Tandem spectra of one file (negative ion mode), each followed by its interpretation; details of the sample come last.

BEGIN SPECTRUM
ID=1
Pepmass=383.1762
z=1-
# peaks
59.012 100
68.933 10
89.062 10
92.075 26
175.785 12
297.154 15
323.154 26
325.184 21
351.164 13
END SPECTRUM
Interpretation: Neutral losses: C2H4O2 to 323.154. Tentative formulas, best first: C22H24FN2O3-, score 0.17. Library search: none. It comes off at 10.0 min. Collision energy 24.

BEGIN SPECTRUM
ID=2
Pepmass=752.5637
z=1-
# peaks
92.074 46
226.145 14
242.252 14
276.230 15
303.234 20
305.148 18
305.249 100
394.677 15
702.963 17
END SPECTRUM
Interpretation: Likely the lipid PE O-38:4 (C43H80NO7P, [M-H]-). A better scan would help confirm this. Confidence 0.71. It comes off at 10.0 min. Collision energy 24.
Peak assignments: m/z 305.249 C20H33O2-; m/z 303.234 C20H31O2-; m/z 226.145 C12H20NO3-

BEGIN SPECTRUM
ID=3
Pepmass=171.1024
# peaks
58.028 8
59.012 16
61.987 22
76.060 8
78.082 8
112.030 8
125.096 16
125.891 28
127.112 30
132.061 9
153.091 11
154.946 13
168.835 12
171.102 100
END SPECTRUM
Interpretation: Tentative composition C9H15O3-. The spectrum may be mixed. It comes off at 10.0 min. Collision energy 24.

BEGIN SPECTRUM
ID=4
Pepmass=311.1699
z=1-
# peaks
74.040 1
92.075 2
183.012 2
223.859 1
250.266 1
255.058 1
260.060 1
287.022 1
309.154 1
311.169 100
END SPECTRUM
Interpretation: Ion formula C17H27O3S-; adduct and structure open. A better scan would help confirm this. It comes off at 10.0 min. Collision energy 24.

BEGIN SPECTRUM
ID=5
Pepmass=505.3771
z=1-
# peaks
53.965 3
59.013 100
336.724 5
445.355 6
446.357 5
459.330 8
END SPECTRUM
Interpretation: Tentative formulas, best first: C27H53O8-, score 0.46; C31H53O3S-, score 0.10. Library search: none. It comes off at 10.0 min. Collision energy 24.

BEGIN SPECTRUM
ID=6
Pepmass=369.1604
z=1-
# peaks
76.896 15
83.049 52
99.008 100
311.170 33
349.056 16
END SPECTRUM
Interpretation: Tentative formulas, best first: C16H25N4O4S-, score 0.09. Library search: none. The spectrum may be mixed. It comes off at 10.0 min. Collision energy 24.

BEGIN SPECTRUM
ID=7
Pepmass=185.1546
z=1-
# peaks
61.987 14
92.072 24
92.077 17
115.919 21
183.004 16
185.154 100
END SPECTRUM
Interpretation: Tentative composition C11H21O2-. A better scan would help confirm this. The spectrum may be mixed. It comes off at 10.0 min. Collision energy 24.

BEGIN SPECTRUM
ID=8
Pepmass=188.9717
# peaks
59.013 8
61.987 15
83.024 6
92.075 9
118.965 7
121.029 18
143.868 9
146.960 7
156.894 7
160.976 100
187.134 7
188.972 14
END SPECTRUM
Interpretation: Neutral losses: CO to 160.976. Formula: undetermined. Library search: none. It comes off at 10.0 min. Collision energy 24.

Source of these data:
Organism: Homo sapiens
Instrument: Thermo Q Exactive Orbitrap
Preparation in this study: Cells extracted with cold methanol (2e6 cells/mL), 30 min at -20C, clarified by centrifugation. Reversed-phase UPLC HSS T3, Q Exactive Orbitrap, top10 DDA, positive and negative modes; LipidSearch.
Study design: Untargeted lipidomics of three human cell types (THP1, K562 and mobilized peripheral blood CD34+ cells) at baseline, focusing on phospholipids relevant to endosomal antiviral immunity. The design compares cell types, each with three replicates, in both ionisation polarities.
This injection: material: cultured cells; strain: K562; genotype: IFITM3 overexpression; group: K562 Oe-IFITM3
Project: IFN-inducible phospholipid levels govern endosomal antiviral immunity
